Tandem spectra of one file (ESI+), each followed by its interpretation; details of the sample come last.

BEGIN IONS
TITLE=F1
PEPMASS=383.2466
57.071 17 C4H9+
71.086 16 C5H11+
85.102 10 C6H13+
89.060 42 C4H9O2+
107.071 100 C4H11O3+
END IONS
[M+H]+ of C18H38O6S; a weak lead is 2-(2-tetradecoxyethoxy)ethyl hydrogen sulfate, CCCCCCCCCCCCCCOCCOCCOS(=O)(=O)O or something close to it. Likely class: Organic sulfuric acids and derivatives. Estimated probability 0.51. Eluted at 2238 s.
Possible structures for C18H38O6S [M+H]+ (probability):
2-(2-tetradecoxyethoxy)ethyl hydrogen sulfate, CCCCCCCCCCCCCCOCCOCCOS(=O)(=O)O, p=0.38
none of these, p=0.62

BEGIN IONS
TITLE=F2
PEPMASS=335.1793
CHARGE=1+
86.097 34 C5H12N+
89.060 8
103.055 9 C8H7+
115.055 8 C9H7+
118.066 78 C8H8N+
128.050 13 C9H6N+
128.144 78 C8H18N+
130.159 62 C8H20N+
131.050 13 C9H7O+
142.066 57 C10H8N+
143.073 100 C10H9N+•
144.077 9
146.060 87 C9H8NO+
147.045 19 C9H7O2+
158.060 13 C10H8NO+
166.986 26
168.982 22
172.076 9 C11H10NO+
174.092 8
178.032 25 C9H8NOS+
206.027 29 C10H8NO2S+
335.180 12 precursor
END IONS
[M+H]+ of C18H26N2O2S; a weak lead is 6-amino-N,N-dibutylnaphthalene-1-sulfonamide, CCCCN(CCCC)S(=O)(=O)c1cccc2cc(N)ccc12 or something close to it. Likely class: Naphthalenes. Estimated probability 0.50. Eluted at 2238 s.

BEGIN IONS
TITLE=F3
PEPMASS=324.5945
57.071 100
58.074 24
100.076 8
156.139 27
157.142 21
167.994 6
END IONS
Low-mass fragments fit 100.076 C5H10NO+, 57.071 C4H9+. No confident formula. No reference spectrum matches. Eluted at 2233 s.

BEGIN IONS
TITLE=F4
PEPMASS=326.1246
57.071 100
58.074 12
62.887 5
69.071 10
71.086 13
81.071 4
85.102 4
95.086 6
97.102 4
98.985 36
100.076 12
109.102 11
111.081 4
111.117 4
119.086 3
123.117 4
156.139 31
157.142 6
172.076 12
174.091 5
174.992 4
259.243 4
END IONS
Low-mass fragments fit 109.102 C8H13+, 100.076 C5H10NO+, 95.086 C7H11+, 71.086 C5H11+, 69.071 C5H9+, 57.071 C4H9+. No confident formula. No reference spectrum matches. Eluted at 2233 s.

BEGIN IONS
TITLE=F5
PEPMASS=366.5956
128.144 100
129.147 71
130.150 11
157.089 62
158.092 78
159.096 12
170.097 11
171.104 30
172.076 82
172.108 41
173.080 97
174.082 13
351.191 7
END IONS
Low-mass fragments fit 128.144 C8H18N+. No confident formula. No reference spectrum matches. Eluted at 2233 s.

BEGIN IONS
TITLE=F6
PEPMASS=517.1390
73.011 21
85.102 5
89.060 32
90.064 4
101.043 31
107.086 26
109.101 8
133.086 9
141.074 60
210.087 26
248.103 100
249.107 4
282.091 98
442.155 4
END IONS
Low-mass fragments fit 109.101 C8H13+, 107.086 C8H11+, 89.060 C4H9O2+. Possible markers: 89.060 (polyethylene glycol unit). No confident formula. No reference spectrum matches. Eluted at 2236 s.

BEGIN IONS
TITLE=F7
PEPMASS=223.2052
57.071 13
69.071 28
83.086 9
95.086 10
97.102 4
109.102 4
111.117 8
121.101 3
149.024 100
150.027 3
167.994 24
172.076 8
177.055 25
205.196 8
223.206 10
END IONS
Ion formula C15H27O+; adduct and structure open. Much of the strong signal is not assigned to this ion. Eluted at 2236 s.

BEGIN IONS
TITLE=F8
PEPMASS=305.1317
57.071 4 C4H9+
131.050 11 C9H7O+
132.081 16 C9H10N+
147.044 14 C9H7O2+
156.081 18 C11H10N+
160.076 46 C10H10NO+
170.097 100
171.100 8
172.076 3
174.092 3
188.053 19 C11H10NS+
188.071 18 C11H10NO2+
216.048 6 C12H10NOS+
220.043 41 C11H10NO2S+
221.048 3
234.059 7 C12H12NO2S+
249.070 58 C12H13N2O2S+
250.073 5
305.132 24 precursor
END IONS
Best ion formula, uncertain: C16H21N2O2S+. Estimated probability 0.54. Eluted at 2239 s.
Possible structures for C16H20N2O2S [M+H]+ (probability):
N,N-dimethyl-5-pyrrolidin-1-ylsulfonylnaphthalen-1-amine, CN(C)c1cccc2c(S(=O)(=O)N3CCCC3)cccc12, p=0.13
none of these, p=0.87

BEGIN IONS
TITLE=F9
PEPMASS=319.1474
57.071 2 C4H9+
71.086 2 C5H11+
84.082 9 C5H10N+ tetrahydropyridinium (piperidine type)
85.102 2 C6H13+
89.060 6
107.071 1
111.117 2 C8H15+
133.101 1
151.096 1
157.089 6 C11H11N+•
170.097 2
171.104 4
172.076 15 C11H10NO+
173.079 1
174.092 2
184.113 1 C13H14N+
221.051 1
234.059 1 C12H12NO2S+ (*S(=O)(=O)c1cccc2c(N(C)C)cccc12)
257.227 1
263.085 1 C13H15N2O2S+
304.125 2 C16H20N2O2S+•
319.148 100 precursor
END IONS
Likely N,N-dimethyl-5-piperidin-1-ylsulfonylnaphthalen-1-amine, CN(C)c1cccc2c(S(=O)(=O)N3CCCCC3)cccc12 (C17H22N2O2S, [M+H]+). Likely class: Naphthalenes. Estimated probability 0.71. Eluted at 2237 s.
Possible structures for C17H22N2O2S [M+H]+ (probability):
N,N-dimethyl-5-piperidin-1-ylsulfonylnaphthalen-1-amine, CN(C)c1cccc2c(S(=O)(=O)N3CCCCC3)cccc12, p=0.71
none of these, p=0.29

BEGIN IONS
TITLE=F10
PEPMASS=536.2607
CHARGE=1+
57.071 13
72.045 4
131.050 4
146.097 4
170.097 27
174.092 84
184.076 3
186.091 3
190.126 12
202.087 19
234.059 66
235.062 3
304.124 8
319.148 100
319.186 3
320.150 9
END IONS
Low-mass fragments fit 57.071 C4H9+. No confident formula. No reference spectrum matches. Eluted at 2241 s.

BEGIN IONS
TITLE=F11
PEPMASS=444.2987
71.086 21 C5H11+
83.086 4
85.102 17 C6H13+
89.060 100 C4H9O2+
91.058 7 C4H11S+
107.071 9 C4H11O3+
133.086 29 C6H13O3+
151.097 88 C6H15O4+
167.055 4
311.295 14
347.316 15 C20H43O4+
359.029 13
END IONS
Ion C20H46NO7S+, likely [M+NH4]+ of C20H42O7S; structure open. Estimated probability 0.74. Eluted at 2239 s.
Possible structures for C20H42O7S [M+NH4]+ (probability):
2-[2-(2-tetradecoxyethoxy)ethoxy]ethyl hydrogen sulfate, CCCCCCCCCCCCCCOCCOCCOCCOS(=O)(=O)O, p=0.38
none of these, p=0.62

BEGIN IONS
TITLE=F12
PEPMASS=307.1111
57.071 8 C4H9+
69.071 5 C5H9+
84.081 7 C5H10N+
147.044 6 C9H7O2+
149.024 22 C8H5O3+
157.088 21
160.076 16 C10H10NO+
161.079 5
167.994 18
170.097 35
171.101 26
172.076 100 C11H10NO+
173.080 6
174.092 21
188.072 5 C11H10NO2+
221.047 16
222.038 5 C14H8NS+
250.073 8
251.065 7
284.107 6
292.125 8
307.112 48 precursor
END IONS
Best ion formula, uncertain: C15H19N2O3S+. Estimated probability 0.75. Eluted at 2243 s.

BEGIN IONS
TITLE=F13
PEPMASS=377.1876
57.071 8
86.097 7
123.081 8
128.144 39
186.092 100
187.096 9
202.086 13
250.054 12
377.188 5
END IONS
Low-mass fragments fit 128.144 C8H18N+, 123.081 C8H11O+, 86.097 C5H12N+, 57.071 C4H9+. No confident formula. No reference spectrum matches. Eluted at 2233 s.

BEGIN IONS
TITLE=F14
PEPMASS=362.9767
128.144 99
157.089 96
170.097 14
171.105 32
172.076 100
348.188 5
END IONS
Low-mass fragments fit 128.144 C8H18N+. No confident formula. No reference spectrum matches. Eluted at 2233 s.

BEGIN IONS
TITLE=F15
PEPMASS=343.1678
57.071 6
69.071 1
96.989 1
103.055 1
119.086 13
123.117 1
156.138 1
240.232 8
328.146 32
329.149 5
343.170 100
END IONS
Tentative formulas, best first: C17H28O5P+ (65% of fragment height). If C17H28O5P+: assigned ions: 119.086 C9H11+, 103.055 C8H7+, 57.071 C4H9+. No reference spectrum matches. Eluted at 2237 s.

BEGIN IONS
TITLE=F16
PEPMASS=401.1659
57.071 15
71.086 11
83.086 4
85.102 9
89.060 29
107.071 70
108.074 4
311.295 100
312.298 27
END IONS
Low-mass fragments fit 107.071 C4H11O3+, 89.060 C4H9O2+, 85.102 C6H13+, 71.086 C5H11+, 57.071 C4H9+. Possible markers: 89.060 (polyethylene glycol unit). No confident formula. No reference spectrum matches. Eluted at 2239 s.

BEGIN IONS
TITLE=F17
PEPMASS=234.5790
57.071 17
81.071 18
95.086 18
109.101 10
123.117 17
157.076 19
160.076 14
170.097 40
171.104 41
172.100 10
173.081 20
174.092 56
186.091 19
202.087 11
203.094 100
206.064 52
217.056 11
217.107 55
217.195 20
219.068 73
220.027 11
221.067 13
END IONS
No confident formula. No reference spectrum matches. Eluted at 2242 s.

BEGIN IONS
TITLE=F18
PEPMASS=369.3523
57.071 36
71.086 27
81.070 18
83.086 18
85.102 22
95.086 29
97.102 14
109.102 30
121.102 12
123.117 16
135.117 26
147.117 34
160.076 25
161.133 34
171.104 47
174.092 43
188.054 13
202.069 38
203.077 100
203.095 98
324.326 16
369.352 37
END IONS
Best ion formula, uncertain: C27H45+. The call may need more than this one scan. Eluted at 2235 s.

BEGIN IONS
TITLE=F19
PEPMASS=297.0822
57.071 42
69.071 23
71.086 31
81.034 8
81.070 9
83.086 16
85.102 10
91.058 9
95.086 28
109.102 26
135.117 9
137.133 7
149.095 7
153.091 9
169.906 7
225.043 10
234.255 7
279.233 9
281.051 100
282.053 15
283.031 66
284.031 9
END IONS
Low-mass fragments fit 95.086 C7H11+, 85.102 C6H13+, 83.086 C6H11+, 81.070 C6H9+, 81.034 C5H5O+, 71.086 C5H11+, 69.071 C5H9+, 57.071 C4H9+. No confident formula. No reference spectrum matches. Eluted at 2243 s.

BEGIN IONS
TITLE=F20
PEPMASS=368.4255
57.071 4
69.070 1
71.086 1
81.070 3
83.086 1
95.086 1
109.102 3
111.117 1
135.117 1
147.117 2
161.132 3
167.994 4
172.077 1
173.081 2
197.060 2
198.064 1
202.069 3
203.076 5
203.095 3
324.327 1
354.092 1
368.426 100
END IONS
Low-mass fragments fit 147.117 C11H15+, 135.117 C10H15+, 111.117 C8H15+, 109.102 C8H13+, 95.086 C7H11+, 83.086 C6H11+, 81.070 C6H9+, 71.086 C5H11+, 69.070 C5H9+, 57.071 C4H9+. No confident formula. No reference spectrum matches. Eluted at 2242 s.

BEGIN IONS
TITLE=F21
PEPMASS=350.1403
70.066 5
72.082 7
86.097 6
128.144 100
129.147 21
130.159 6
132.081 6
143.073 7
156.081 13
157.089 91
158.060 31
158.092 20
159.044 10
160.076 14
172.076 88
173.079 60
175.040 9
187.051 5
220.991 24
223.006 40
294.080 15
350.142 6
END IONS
Neutral losses: C4H8 to 294.080. Low-mass fragments fit 156.081 C11H10N+, 132.081 C9H10N+, 130.159 C8H20N+, 128.144 C8H18N+, 86.097 C5H12N+, 72.082 C4H10N+, 70.066 C4H8N+. No confident formula. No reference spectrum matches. Eluted at 2236 s.

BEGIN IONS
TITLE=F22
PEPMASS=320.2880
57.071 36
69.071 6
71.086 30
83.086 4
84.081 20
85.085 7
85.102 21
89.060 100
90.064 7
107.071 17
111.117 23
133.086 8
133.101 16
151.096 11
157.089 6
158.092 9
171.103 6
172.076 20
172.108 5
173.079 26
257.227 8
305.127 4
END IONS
Low-mass fragments fit 111.117 C8H15+, 107.071 C4H11O3+, 89.060 C4H9O2+, 85.102 C6H13+, 84.081 C5H10N+, 71.086 C5H11+, 69.071 C5H9+, 57.071 C4H9+. Possible markers: 89.060 (polyethylene glycol unit), 84.081 (lysine or pipecolate immonium). No confident formula. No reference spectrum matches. Eluted at 2234 s.

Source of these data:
Source given for the study: environmental samples
Study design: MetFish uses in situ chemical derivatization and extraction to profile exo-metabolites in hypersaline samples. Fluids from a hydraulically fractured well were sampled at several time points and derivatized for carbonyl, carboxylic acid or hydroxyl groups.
Material: fracking fluid
Method: amino acid targeted analysis
Study: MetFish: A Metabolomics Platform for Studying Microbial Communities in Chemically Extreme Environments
